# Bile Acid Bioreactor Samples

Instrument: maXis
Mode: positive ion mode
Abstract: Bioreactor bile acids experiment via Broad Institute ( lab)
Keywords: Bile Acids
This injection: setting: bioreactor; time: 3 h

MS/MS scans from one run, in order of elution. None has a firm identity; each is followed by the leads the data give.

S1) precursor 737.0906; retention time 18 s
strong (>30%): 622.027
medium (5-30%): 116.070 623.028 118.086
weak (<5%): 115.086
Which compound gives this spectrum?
Low-mass fragments fit 118.086 C5H12NO2+, 116.070 C5H10NO2+.

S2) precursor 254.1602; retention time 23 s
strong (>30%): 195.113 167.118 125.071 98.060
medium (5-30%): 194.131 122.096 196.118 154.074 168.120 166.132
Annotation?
[M+H]+ of C11H19N5O2; a weak lead is Verpacamide A, NC(N)=NCCCC1NC(=O)C2CCCN2C1=O or something close to it. Class: Carboxylic acids and derivatives. Estimated probability 0.67.
Peaks: 195.113 = C10H15N2O2+ (loss of CH5N3); 194.131 = C10H16N3O+ (loss of CH4N2O); 167.118 = C9H15N2O+ (loss of C2H5N3O); 166.132 = C9H16N3+ (loss of C2H4N2O2); 125.071 = C6H9N2O+ (loss of C5H11N3O); 122.096 = C8H12N+ (loss of C3H8N4O2); 98.060 = C5H8NO+ (loss of C6H12N4O)
Possible structures for C11H19N5O2 [M+H]+ (probability): Verpacamide A, NC(N)=NCCCC1NC(=O)C2CCCN2C1=O (0.67); none of these (0.33)

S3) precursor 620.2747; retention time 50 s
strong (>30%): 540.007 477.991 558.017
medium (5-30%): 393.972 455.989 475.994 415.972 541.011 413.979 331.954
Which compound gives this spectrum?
The ion is C25H42N5O13+. A better scan would help confirm this. Some main peaks are unassigned, so the spectrum may be mixed.

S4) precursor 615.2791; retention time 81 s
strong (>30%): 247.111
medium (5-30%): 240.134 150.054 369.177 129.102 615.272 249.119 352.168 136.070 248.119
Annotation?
Ion C26H43N6O9S+, likely [M+H]+ of C26H42N6O9S; structure open. Estimated probability 0.88.
Peaks: 240.134 = C11H18N3O3+; 150.054 = C8H8NO2+; 129.102 = C6H13N2O+
Possible structures for C26H42N6O9S [M+H]+ (probability): CSCCC(NC(=O)C1CCCN1C(=O)C(CCC(=O)O)NC(=O)C(CCCCN)NC(=O)C1CCC(=O)N1)C(=O)O (in silico) (0.21); none of these (0.79)

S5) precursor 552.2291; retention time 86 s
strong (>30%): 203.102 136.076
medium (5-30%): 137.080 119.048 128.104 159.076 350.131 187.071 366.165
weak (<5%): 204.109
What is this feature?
[M+H]+ of C24H33N5O10; a weak lead is CC(NC(=O)C(N)CC(=O)O)C(=O)NC(Cc1ccc(O)cc1)C(=O)N1CCCC1C(=O)NC(CO)C(=O)O or something close to it. Class: Polypeptides. Estimated probability 0.53.
Peaks: 204.109 = C6H14N5O3+; 203.102 = C8H15N2O4+; 187.071 = C7H11N2O4+; 159.076 = C6H11N2O3+; 136.076 = C8H10NO+; 119.048 = C8H7O+
Possible structures for C24H33N5O10 [M+H]+ (probability): CC(NC(=O)C(N)CC(=O)O)C(=O)NC(Cc1ccc(O)cc1)C(=O)N1CCCC1C(=O)NC(CO)C(=O)O (0.53); none of these (0.47)

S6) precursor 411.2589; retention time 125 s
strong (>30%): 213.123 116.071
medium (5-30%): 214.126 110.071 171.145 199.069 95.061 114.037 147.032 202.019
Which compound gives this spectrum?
Likely CC(C)C(N)C(=O)NC(C(=O)N1CCCC1C(=O)N1CCCC1C(=O)O)C(C)C or a close isomer (C20H34N4O5, [M+H]+). Class: Polypeptides. Estimated probability 0.74.
Peaks: 213.123 = C10H17N2O3+ (loss of C10H18N2O2); 199.069 = C8H11N2O4+; 116.071 = C5H10NO2+; 110.071 = C5H8N3+; 95.061 = C5H7N2+
Possible structures for C20H34N4O5 [M+H]+ (probability): CC(C)C(N)C(=O)NC(C(=O)N1CCCC1C(=O)N1CCCC1C(=O)O)C(C)C (0.74); none of these (0.26)

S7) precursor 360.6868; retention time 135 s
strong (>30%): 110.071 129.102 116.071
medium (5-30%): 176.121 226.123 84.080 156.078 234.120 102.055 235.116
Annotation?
Low-mass fragments fit 116.071 C5H10NO2+, 102.055 C4H8NO2+, 84.080 C5H10N+.

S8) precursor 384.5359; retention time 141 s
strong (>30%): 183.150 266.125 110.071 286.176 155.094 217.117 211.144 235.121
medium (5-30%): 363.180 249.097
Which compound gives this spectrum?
Unknown.

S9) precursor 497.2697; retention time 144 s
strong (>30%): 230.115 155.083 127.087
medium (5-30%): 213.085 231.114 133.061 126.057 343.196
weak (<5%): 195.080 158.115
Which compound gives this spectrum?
[M+H]+ of C22H36N6O7; a weak lead is CCC(C)C(NC(=O)C1CCCN1C(=O)CN)C(=O)N1CCCC1C(=O)NC(CC(N)=O)C(=O)O or something close to it. Class: Polypeptides. Estimated probability 0.52.
Peaks: 230.115 = C9H16N3O4+; 195.080 = C14H11O+; 155.083 = C7H11N2O2+; 133.061 = C4H9N2O3+; 127.087 = C6H11N2O+; 126.057 = C6H8NO2+
Possible structures for C22H36N6O7 [M+H]+ (probability): CCC(C)C(NC(=O)C1CCCN1C(=O)CN)C(=O)N1CCCC1C(=O)NC(CC(N)=O)C(=O)O (0.30); CC(C)CC(NC(=O)C1CCCN1C(=O)CN)C(=O)N1CCCC1C(=O)NC(CC(N)=O)C(=O)O (in silico) (0.10); none of these (0.60)

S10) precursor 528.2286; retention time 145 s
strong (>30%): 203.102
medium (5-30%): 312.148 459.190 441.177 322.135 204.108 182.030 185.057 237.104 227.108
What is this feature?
Ion formula probably C22H34N5O10+. A better scan would help confirm this. Estimated probability 0.71.
Peaks: 322.135 = C10H20N5O7+; 237.104 = C15H13N2O+; 227.108 = C15H15O2+; 203.102 = C8H15N2O4+; 185.057 = C7H9N2O4+

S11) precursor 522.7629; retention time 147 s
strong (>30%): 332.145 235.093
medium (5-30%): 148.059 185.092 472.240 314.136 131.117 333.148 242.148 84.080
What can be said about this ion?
Low-mass fragments fit 84.080 C5H10N+.

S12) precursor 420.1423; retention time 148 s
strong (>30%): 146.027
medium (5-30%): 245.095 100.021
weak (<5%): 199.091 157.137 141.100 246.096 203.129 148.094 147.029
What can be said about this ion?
Ion C16H26N3O8S+, likely [M+H]+ of C16H25N3O8S; structure open. Estimated probability 0.76.
Peaks: 146.027 = C5H8NO2S+; 100.021 = C4H6NS+

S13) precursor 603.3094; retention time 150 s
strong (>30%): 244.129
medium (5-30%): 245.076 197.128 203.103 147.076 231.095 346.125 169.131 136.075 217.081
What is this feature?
Likely CC(C)C(N)C(=O)N1CCCC1C(=O)NC(Cc1ccc(O)cc1)C(=O)N1CCCC1C(=O)NC(CCC(N)=O)C(=O)O or a close isomer (C29H42N6O8, [M+H]+). Estimated probability 0.72.
Peaks: 244.129 = C10H18N3O4+; 197.128 = C10H17N2O2+; 147.076 = C5H11N2O3+; 136.075 = C8H10NO+
Possible structures for C29H42N6O8 [M+H]+ (probability): CC(C)C(N)C(=O)N1CCCC1C(=O)NC(Cc1ccc(O)cc1)C(=O)N1CCCC1C(=O)NC(CCC(N)=O)C(=O)O (0.72); none of these (0.28)

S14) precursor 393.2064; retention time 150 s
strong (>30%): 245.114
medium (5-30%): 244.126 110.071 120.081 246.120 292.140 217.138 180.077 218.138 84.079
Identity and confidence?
Low-mass fragments fit 84.079 C5H10N+. Tentative formulas, best first: C17H33N2O6S+, score 0.13.

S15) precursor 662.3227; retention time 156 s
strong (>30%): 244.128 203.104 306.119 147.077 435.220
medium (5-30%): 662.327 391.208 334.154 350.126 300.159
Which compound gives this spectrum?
Ion C29H44N9O9+, likely [M+H]+ of C29H43N9O9; structure open. Class: Polypeptides. A better scan would help confirm this. Estimated probability 0.89.
Peaks: 662.327 = C29H44N9O9+ (precursor); 147.077 = C5H11N2O3+
Possible structures for C29H43N9O9 [M+H]+ (probability): CC(C)CC(NC(=O)CNC(=O)C(Cc1cnc[nH]1)NC(=O)C1CCC(=O)N1)C(=O)N1CCCC1C(=O)NC(CCC(N)=O)C(=O)O (in silico) (0.09); CCC(C)C(NC(=O)CNC(=O)C(Cc1cnc[nH]1)NC(=O)C1CCC(=O)N1)C(=O)N1CCCC1C(=O)NC(CCC(N)=O)C(=O)O (in silico) (0.07); none of these (0.84)

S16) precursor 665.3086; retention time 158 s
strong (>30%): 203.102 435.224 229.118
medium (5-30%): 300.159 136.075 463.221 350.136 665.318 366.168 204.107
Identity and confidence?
Ion C30H45N6O11+, likely [M+H]+ of C30H44N6O11; structure open. Estimated probability 0.75.
Peaks: 665.318 = C30H45N6O11+ (precursor); 300.159 = C18H22NO3+; 136.075 = C8H10NO+

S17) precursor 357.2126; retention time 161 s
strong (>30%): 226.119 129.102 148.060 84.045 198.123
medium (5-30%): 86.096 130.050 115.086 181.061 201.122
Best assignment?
Ion formula probably C16H29N4O5+. Estimated probability 0.81.
Peaks: 226.119 = C10H16N3O3+ (loss of C6H13NO2); 201.122 = C9H17N2O3+ (loss of C7H12N2O2); 198.123 = C9H16N3O2+ (loss of C7H13NO3); 181.061 = C8H9N2O3+ (loss of C8H20N2O2); 148.060 = C5H10NO4+; 130.050 = C5H8NO3+; 129.102 = C6H13N2O+; 115.086 = C5H11N2O+; 86.096 = C5H12N+; 84.045 = C4H6NO+

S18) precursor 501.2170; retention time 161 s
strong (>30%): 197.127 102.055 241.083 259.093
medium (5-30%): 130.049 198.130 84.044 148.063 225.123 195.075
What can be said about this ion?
Ion C21H33N4O10+, likely [M+H]+ of C21H32N4O10; structure open. Class: Polypeptides. Estimated probability 0.85.
Peaks: 225.123 = C11H17N2O3+; 197.127 = C10H17N2O2+; 195.075 = C9H11N2O3+; 130.049 = C5H8NO3+; 102.055 = C4H8NO2+; 84.044 = C4H6NO+
Possible structures for C21H32N4O10 [M+H]+ (probability): CC(C)CC(NC(=O)C1CCC(=O)N1)C(=O)NC(CCC(=O)O)C(=O)NC(CCC(=O)O)C(=O)O (in silico) (0.08); CCC(C)C(NC(=O)C1CCC(=O)N1)C(=O)NC(CCC(=O)O)C(=O)NC(CCC(=O)O)C(=O)O (in silico) (0.07); none of these (0.85)

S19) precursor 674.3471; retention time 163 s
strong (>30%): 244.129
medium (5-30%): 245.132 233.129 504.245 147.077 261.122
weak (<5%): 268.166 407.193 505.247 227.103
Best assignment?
[M+H]+ of C32H47N7O9; a weak lead is CC(N)C(=O)NC(C(=O)N1CCCC1C(=O)NC(Cc1ccc(O)cc1)C(=O)N1CCCC1C(=O)NC(CCC(N)=O)C(=O)O)C(C)C or something close to it. Estimated probability 0.51.
Peaks: 268.166 = C13H22N3O3+; 261.122 = C14H17N2O3+; 233.129 = C13H17N2O2+; 147.077 = C5H11N2O3+
Possible structures for C32H47N7O9 [M+H]+ (probability): CC(N)C(=O)NC(C(=O)N1CCCC1C(=O)NC(Cc1ccc(O)cc1)C(=O)N1CCCC1C(=O)NC(CCC(N)=O)C(=O)O)C(C)C (0.51); none of these (0.49)

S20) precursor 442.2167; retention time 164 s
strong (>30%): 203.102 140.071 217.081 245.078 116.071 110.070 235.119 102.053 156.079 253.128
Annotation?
Low-mass fragments fit 116.071 C5H10NO2+, 102.053 C4H8NO2+.

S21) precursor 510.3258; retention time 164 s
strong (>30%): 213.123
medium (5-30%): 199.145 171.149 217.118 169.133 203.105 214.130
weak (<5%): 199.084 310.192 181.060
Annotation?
Likely CC(C)C(N)C(=O)NC(C(=O)NC(C(=O)N1CCCC1C(=O)N1CCCC1C(=O)O)C(C)C)C(C)C or a close isomer (C25H43N5O6, [M+H]+). Class: Polypeptides. Estimated probability 0.72.
Peaks: 217.118 = C9H17N2O4+; 213.123 = C10H17N2O3+; 199.145 = C10H19N2O2+; 199.084 = C7H11N4O3+; 171.149 = C9H19N2O+; 169.133 = C9H17N2O+
Possible structures for C25H43N5O6 [M+H]+ (probability): CC(C)C(N)C(=O)NC(C(=O)NC(C(=O)N1CCCC1C(=O)N1CCCC1C(=O)O)C(C)C)C(C)C (0.72); none of these (0.28)

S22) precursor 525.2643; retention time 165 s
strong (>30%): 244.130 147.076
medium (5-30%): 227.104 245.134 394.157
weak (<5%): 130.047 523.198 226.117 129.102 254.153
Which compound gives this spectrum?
Ion C23H37N6O8+, likely [M+H]+ of C23H36N6O8; structure open. Class: Polypeptides. Estimated probability 0.88.
Peaks: 394.157 = C18H24N3O7+ (loss of C5H13N3O); 244.130 = C10H18N3O4+; 147.076 = C5H11N2O3+
Possible structures for C23H36N6O8 [M+H]+ (probability): CC(C)CC(NC(=O)CNC(=O)C1CCC(=O)N1)C(=O)N1CCCC1C(=O)NC(CCC(N)=O)C(=O)O (in silico) (0.06); CCC(C)C(NC(=O)CNC(=O)C1CCC(=O)N1)C(=O)N1CCCC1C(=O)NC(CCC(N)=O)C(=O)O (in silico) (0.04); none of these (0.90)

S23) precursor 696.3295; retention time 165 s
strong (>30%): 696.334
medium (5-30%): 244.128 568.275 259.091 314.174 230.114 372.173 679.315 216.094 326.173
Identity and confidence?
Ion C32H47N7NaO9+, likely [M+Na]+ of C32H47N7O9; structure open. This ion alone may not settle the call. Estimated probability 0.84.

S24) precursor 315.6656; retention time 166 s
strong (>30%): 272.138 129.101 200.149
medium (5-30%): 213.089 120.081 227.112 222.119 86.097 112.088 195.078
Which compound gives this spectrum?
Low-mass fragments fit 86.097 C5H12N+.

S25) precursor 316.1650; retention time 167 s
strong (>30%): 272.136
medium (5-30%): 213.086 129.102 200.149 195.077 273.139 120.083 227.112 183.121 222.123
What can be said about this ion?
Tentative formulas, best first: C17H22N3O3+, score 0.39.

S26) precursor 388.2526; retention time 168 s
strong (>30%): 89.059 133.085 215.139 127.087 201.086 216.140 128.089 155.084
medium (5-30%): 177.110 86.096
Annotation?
[M+NH4]+ of C16H34O9, probably Octaethylene glycol, OCCOCCOCCOCCOCCOCCOCCOCCO. Class: Organooxygen compounds. A better scan would help confirm this. Estimated probability 0.83.
Peaks: 177.110 = C8H17O4+; 155.084 = C12H11+; 133.085 = C6H13O3+; 89.059 = C4H9O2+
Possible structures for C16H34O9 [M+NH4]+ (probability): Octaethylene glycol, OCCOCCOCCOCCOCCOCCOCCOCCO (0.83); none of these (0.17)

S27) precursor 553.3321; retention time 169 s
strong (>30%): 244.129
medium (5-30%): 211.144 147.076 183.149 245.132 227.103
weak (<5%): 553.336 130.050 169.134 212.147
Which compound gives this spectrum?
[M+H]+ of C26H44N6O7; a weak lead is CC(C)CC(N)C(=O)N1CCCC1C(=O)NC(C(=O)N1CCCC1C(=O)NC(CCC(N)=O)C(=O)O)C(C)C or something close to it. Estimated probability 0.54.
Peaks: 553.336 = C26H45N6O7+ (precursor); 244.129 = C10H18N3O4+; 211.144 = C11H19N2O2+; 183.149 = C10H19N2O+; 147.076 = C5H11N2O3+
Possible structures for C26H44N6O7 [M+H]+ (probability): CC(C)CC(N)C(=O)N1CCCC1C(=O)NC(C(=O)N1CCCC1C(=O)NC(CCC(N)=O)C(=O)O)C(C)C (0.54); CCC(C)C(N)C(=O)N1CCCC1C(=O)NC(C(=O)N1CCCC1C(=O)NC(CCC(N)=O)C(=O)O)C(C)C (in silico) (0.07); none of these (0.39)

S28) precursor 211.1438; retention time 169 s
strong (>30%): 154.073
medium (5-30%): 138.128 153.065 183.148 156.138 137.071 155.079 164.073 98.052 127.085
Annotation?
[M+H]+ of C11H18N2O2; a weak lead is Cyclo(proline-leucine), CC(C)CC1NC(=O)C2CCCN2C1=O or something close to it. Estimated probability 0.60.
Peaks: 183.148 = C10H19N2O+ (loss of CO); 156.138 = C9H18NO+ (loss of C2HNO); 153.065 = C7H9N2O2+ (loss of C4H10); 138.128 = C9H16N+ (loss of C2H3NO2); 137.071 = C7H9N2O+ (loss of C4H10O); 127.085 = C6H11N2O+ (loss of C5H8O)
Possible structures for C11H18N2O2 [M+H]+ (probability): Cyclo(proline-leucine), CC(C)CC1NC(=O)C2CCCN2C1=O (0.39); none of these (0.61)

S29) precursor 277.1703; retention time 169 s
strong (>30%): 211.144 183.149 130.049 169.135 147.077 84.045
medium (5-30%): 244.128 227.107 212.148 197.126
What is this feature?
Low-mass fragments fit 84.045 C4H6NO+.

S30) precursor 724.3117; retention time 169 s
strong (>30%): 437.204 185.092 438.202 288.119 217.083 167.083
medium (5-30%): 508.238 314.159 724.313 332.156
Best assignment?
Ion C31H46N7O13+, likely [M+H]+ of C31H45N7O13; structure open. Class: Polypeptides. Estimated probability 0.83.
Peaks: 724.313 = C31H46N7O13+ (precursor); 185.092 = C8H13N2O3+; 167.083 = C8H11N2O2+
Possible structures for C31H45N7O13 [M+H]+ (probability): CC(NC(=O)C(CCC(=O)O)NC(=O)C(N)CO)C(=O)N1CCCC1C(=O)NC(CO)C(=O)NC(Cc1ccccc1)C(=O)NC(CO)C(=O)O (in silico) (0.16); CC(NC(=O)C(CO)NC(=O)C(N)CCC(=O)O)C(=O)N1CCCC1C(=O)NC(CO)C(=O)NC(Cc1ccccc1)C(=O)NC(CO)C(=O)O (in silico) (0.04); none of these (0.80)

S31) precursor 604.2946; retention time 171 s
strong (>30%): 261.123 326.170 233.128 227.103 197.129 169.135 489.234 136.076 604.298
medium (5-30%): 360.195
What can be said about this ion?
Likely beta-casochemotide-1, CC(C)C(NC(=O)C1CCCN1C(=O)C(N)Cc1ccc(O)cc1)C(=O)NC(CCC(=O)O)C(=O)N1CCCC1C(=O)O or a close isomer (C29H41N5O9, [M+H]+). Class: Polypeptides. Estimated probability 0.73.
Peaks: 604.298 = C29H42N5O9+ (precursor); 489.234 = C24H33N4O7+ (loss of C5H9NO2); 261.123 = C14H17N2O3+; 233.128 = C13H17N2O2+; 227.103 = C10H15N2O4+; 197.129 = C10H17N2O2+; 169.135 = C9H17N2O+; 136.076 = C8H10NO+
Possible structures for C29H41N5O9 [M+H]+ (probability): beta-casochemotide-1, CC(C)C(NC(=O)C1CCCN1C(=O)C(N)Cc1ccc(O)cc1)C(=O)NC(CCC(=O)O)C(=O)N1CCCC1C(=O)O (0.73); none of these (0.27)

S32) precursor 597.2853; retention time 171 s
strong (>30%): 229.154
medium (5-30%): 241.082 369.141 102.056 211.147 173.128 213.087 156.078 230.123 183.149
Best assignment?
Ion C26H41N6O10+, likely [M+H]+ of C26H40N6O10; structure open. A better scan would help confirm this. Estimated probability 0.87.
Peaks: 369.141 = C15H21N4O7+; 230.123 = C8H16N5O3+; 229.154 = C11H21N2O3+; 211.147 = C16H19+; 183.149 = C10H19N2O+; 173.128 = C8H17N2O2+; 156.078 = C6H10N3O2+; 102.056 = C4H8NO2+

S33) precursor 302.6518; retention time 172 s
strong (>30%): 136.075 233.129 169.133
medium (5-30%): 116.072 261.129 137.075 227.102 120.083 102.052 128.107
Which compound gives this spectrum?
No annotation.

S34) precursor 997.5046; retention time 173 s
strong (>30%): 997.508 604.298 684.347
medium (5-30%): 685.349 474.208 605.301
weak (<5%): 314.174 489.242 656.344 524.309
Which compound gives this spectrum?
Ion formula probably C46H69N12O13+. Estimated probability 0.58.
